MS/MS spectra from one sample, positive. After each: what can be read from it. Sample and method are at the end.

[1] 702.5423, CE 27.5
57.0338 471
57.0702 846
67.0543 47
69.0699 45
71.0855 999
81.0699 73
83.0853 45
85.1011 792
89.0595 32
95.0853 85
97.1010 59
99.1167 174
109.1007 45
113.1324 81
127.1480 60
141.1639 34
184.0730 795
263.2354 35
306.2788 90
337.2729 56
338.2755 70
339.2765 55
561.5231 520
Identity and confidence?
Tentative composition C39H77NO7P+. Estimated probability 0.82. Eluted at 18.8 min.
Fragment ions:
  561.5231 C37H69O3+ (loss of C2H8NO4P)
  337.2729 C21H37O3+
  306.2788 C20H36NO+
  127.1480 C9H19+
  113.1324 C8H17+
  109.1007 C8H13+
  99.1167 C7H15+
  97.1010 C7H13+
  95.0853 C7H11+
  85.1011 C6H13+
  83.0853 C6H11+
  81.0699 C6H9+
  71.0855 C5H11+
  69.0699 C5H9+
  67.0543 C5H7+
  57.0702 C4H9+
  57.0338 C3H5O+

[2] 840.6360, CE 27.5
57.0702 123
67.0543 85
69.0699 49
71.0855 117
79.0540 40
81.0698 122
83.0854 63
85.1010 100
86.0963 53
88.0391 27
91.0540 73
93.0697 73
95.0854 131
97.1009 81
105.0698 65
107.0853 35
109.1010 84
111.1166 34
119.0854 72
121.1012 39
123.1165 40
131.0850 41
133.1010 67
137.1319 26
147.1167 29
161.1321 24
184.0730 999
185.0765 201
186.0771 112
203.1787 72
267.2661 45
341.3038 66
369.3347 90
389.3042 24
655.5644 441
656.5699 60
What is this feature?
By mass alone: 133.1010 C10H13+, 119.0854 C9H11+, 109.1010 C8H13+, 105.0698 C8H9+, 97.1009 C7H13+, 95.0854 C7H11+, 93.0697 C7H9+, 91.0540 C7H7+, 86.0963 C5H12N+, 85.1010 C6H13+, 83.0854 C6H11+, 81.0698 C6H9+, 71.0855 C5H11+, 67.0543 C5H7+, 57.0702 C4H9+. The spectrum may be mixed. Eluted at 18.8 min.

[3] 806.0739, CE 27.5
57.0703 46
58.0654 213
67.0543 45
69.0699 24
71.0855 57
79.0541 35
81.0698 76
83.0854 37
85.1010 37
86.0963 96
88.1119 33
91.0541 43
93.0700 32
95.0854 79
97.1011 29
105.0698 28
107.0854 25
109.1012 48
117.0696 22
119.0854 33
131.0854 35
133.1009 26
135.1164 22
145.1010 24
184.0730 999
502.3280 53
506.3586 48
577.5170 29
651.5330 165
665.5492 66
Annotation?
By mass alone: 95.0854 C7H11+, 86.0963 C5H12N+, 81.0698 C6H9+, 71.0855 C5H11+, 58.0654 C3H8N+. Eluted at 18.8 min.

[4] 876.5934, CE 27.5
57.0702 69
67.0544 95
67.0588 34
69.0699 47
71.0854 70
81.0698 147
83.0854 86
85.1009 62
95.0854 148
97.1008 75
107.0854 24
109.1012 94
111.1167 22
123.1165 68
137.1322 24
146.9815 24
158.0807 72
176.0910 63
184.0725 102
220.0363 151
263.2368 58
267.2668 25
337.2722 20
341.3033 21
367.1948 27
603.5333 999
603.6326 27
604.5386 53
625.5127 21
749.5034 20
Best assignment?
Ion C46H87NO12P+, likely [M+H]+ of C46H86NO12P; structure open. Estimated probability 0.75. Eluted at 18.8 min.
Fragment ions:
  603.5333 C39H71O4+
  263.2368 C18H31O+
  220.0363 C7H11NO5P+
  176.0910 C7H14NO4+
  158.0807 C7H12NO3+
  123.1165 C9H15+
  109.1012 C8H13+
  97.1008 C7H13+
  95.0854 C7H11+
  85.1009 C6H13+
  83.0854 C6H11+
  81.0698 C6H9+
  71.0854 C5H11+
  69.0699 C5H9+
  67.0544 C5H7+
  57.0702 C4H9+

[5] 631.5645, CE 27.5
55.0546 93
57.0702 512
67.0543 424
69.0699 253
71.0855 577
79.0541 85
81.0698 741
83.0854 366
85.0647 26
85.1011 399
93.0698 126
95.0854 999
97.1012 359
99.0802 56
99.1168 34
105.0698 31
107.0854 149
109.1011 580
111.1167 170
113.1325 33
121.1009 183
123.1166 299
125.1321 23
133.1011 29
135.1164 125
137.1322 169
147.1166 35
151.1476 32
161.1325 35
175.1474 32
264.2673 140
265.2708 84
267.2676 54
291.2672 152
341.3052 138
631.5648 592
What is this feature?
Ion C41H75O4+, likely [M+H-H2O]+ of C41H76O5; structure open. Class: Glycerolipids. Estimated probability 0.89. Eluted at 18.9 min.
Fragment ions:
  631.5648 C41H75O4+ (precursor)
  341.3052 C21H41O3+
  291.2672 C20H35O+
  267.2676 C18H35O+
  137.1322 C10H17+
  135.1164 C10H15+
  123.1166 C9H15+
  121.1009 C9H13+
  111.1167 C8H15+
  109.1011 C8H13+
  107.0854 C8H11+
  99.0802 C6H11O+
  97.1012 C7H13+
  95.0854 C7H11+
  93.0698 C7H9+
  85.1011 C6H13+
  83.0854 C6H11+
  81.0698 C6H9+
  79.0541 C6H7+
  71.0855 C5H11+
  69.0699 C5H9+
  67.0543 C5H7+
  57.0702 C4H9+
  55.0546 C4H7+

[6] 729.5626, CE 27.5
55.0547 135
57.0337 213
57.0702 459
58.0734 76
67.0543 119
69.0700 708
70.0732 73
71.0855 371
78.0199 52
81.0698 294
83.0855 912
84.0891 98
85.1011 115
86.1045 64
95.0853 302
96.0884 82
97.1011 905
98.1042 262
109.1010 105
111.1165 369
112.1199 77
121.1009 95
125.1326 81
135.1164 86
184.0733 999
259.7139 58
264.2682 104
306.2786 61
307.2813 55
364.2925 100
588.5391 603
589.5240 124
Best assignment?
Tentative composition C41H79NO7P+. What was isolated is the M+1 isotope of that ion. Estimated probability 0.69. Eluted at 18.9 min.

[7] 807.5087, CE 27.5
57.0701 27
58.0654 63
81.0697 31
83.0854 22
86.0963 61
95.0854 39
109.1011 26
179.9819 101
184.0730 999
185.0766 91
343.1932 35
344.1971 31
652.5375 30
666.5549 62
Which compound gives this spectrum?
By mass alone: 86.0963 C5H12N+, 58.0654 C3H8N+. Eluted at 18.9 min.

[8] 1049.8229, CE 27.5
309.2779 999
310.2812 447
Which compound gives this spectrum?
Ion C58H114NO14+, likely [M+NH4]+ of C58H110O14; structure open. What was isolated is the M+1 isotope of that ion. Estimated probability 0.82. Eluted at 18.9 min.

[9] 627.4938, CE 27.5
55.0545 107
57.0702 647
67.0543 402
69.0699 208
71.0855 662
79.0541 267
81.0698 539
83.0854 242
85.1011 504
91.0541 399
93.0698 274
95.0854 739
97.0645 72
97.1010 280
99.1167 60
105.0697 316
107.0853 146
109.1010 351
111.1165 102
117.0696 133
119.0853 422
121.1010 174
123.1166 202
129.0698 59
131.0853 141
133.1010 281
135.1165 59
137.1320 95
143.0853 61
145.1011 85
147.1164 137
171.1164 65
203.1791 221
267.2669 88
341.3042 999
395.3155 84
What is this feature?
By mass alone: 171.1164 C13H15+, 147.1164 C11H15+, 145.1011 C11H13+, 143.0853 C11H11+, 137.1320 C10H17+, 135.1165 C10H15+, 133.1010 C10H13+, 131.0853 C10H11+, 129.0698 C10H9+, 123.1166 C9H15+, 121.1010 C9H13+, 119.0853 C9H11+, 117.0696 C9H9+, 111.1165 C8H15+, 109.1010 C8H13+, 107.0853 C8H11+, 105.0697 C8H9+, 99.1167 C7H15+, 97.1010 C7H13+, 97.0645 C6H9O+, 95.0854 C7H11+, 93.0698 C7H9+, 91.0541 C7H7+, 85.1011 C6H13+, 83.0854 C6H11+, 81.0698 C6H9+, 79.0541 C6H7+, 71.0855 C5H11+, 69.0699 C5H9+, 67.0543 C5H7+, 57.0702 C4H9+, 55.0545 C4H7+. Formula candidates: C35H67N2O7+, score 0.35. The spectrum may be mixed. Eluted at 18.9 min.

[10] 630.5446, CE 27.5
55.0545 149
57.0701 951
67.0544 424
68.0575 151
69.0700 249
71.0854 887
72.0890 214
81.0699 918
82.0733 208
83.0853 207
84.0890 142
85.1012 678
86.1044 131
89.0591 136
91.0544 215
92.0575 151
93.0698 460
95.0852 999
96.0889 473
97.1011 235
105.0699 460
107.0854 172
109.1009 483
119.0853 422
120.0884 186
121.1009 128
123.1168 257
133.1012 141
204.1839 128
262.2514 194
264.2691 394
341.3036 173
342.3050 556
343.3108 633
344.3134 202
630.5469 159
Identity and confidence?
Formula candidates: C40H72NO4+, score 0.72. The first would be C40H68O4 as [M+NH4]+. Under C40H72NO4+: fragment formulas: 341.3036 C21H41O3+, 264.2691 C18H34N+, 133.1012 C10H13+, 123.1168 C9H15+, 121.1009 C9H13+, 119.0853 C9H11+, 109.1009 C8H13+, 107.0854 C8H11+, 105.0699 C8H9+, 97.1011 C7H13+, 95.0852 C7H11+, 93.0698 C7H9+, 91.0544 C7H7+, 85.1012 C6H13+, 83.0853 C6H11+, 81.0699 C6H9+, 71.0854 C5H11+, 69.0700 C5H9+, 67.0544 C5H7+, 57.0701 C4H9+, 55.0545 C4H7+. Eluted at 19.0 min.

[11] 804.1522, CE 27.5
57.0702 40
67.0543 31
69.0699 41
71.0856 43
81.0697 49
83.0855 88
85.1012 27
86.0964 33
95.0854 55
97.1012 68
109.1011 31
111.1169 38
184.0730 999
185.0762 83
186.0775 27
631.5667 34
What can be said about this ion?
By mass alone: 97.1012 C7H13+, 95.0854 C7H11+, 83.0855 C6H11+. Eluted at 19.0 min.

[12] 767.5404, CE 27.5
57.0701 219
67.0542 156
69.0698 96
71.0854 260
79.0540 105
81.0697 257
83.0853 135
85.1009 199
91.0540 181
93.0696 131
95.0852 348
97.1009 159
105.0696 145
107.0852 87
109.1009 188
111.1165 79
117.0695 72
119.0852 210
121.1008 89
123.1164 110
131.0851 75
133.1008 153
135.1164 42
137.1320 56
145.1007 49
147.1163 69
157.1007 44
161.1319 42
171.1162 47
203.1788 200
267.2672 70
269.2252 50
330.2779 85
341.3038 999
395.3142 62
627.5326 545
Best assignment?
Tentative composition C43H77NO8P+. What was isolated is the M+1 isotope of that ion. Estimated probability 0.79. Eluted at 19.0 min.

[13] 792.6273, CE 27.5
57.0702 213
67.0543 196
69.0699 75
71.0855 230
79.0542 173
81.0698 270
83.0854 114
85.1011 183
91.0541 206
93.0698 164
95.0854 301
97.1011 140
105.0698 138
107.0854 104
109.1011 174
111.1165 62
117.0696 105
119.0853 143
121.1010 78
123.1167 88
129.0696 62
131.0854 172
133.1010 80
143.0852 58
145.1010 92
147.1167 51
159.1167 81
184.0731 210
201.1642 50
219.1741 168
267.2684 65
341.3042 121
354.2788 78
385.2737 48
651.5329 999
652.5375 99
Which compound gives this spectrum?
Tentative composition C47H87NO6P+. This ion alone may not settle the call. Estimated probability 0.66. The spectrum may be mixed. Eluted at 19.1 min.
Fragment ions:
  651.5329 C39H74NO4P+•
  385.2737 C25H37O3+
  354.2788 C24H36NO+
  341.3042 C21H41O3+
  267.2684 C18H35O+
  219.1741 C15H23O+
  201.1642 C15H21+
  159.1167 C12H15+
  147.1167 C11H15+
  145.1010 C11H13+
  143.0852 C11H11+
  133.1010 C10H13+
  131.0854 C10H11+
  129.0696 C10H9+
  123.1167 C9H15+
  121.1010 C9H13+
  119.0853 C9H11+
  117.0696 C9H9+
  111.1165 C8H15+
  109.1011 C8H13+
  107.0854 C8H11+
  105.0698 C8H9+
  97.1011 C7H13+
  95.0854 C7H11+
  93.0698 C7H9+
  91.0541 C7H7+
  85.1011 C6H13+
  83.0854 C6H11+
  81.0698 C6H9+
  79.0542 C6H7+
  71.0855 C5H11+
  69.0699 C5H9+
  67.0543 C5H7+
  57.0702 C4H9+

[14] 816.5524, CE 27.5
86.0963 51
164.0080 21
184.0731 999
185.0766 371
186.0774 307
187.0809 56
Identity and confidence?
Tentative composition C47H79NO8P+. The spectrum may be mixed. Eluted at 19.1 min.
Fragment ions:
  86.0963 C5H12N+

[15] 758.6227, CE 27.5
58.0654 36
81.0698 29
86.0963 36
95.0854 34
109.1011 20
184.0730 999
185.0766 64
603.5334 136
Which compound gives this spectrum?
Probably SM 38:2;O2, C43H85N2O6P, as [M+H]+. What was isolated is the M+1 isotope of that ion. Estimated probability 0.77. The spectrum may be mixed. Eluted at 19.1 min.

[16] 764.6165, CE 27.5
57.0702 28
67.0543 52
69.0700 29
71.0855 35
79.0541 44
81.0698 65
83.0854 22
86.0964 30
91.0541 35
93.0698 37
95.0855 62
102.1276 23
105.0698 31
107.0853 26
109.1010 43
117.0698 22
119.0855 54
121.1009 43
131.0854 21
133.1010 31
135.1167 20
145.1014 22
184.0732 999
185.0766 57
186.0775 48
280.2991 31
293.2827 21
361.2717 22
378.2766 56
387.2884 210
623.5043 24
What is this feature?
By mass alone: 119.0855 C9H11+, 95.0855 C7H11+, 81.0698 C6H9+, 67.0543 C5H7+. Eluted at 19.2 min.

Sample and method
Mass spectrometer: Thermo Q Exactive Orbitrap
Sample metadata: method: positive mode; run type: pooled QC; genotype: CHCHD10 S55L Het; material: Heart; sample source: Heart
Title: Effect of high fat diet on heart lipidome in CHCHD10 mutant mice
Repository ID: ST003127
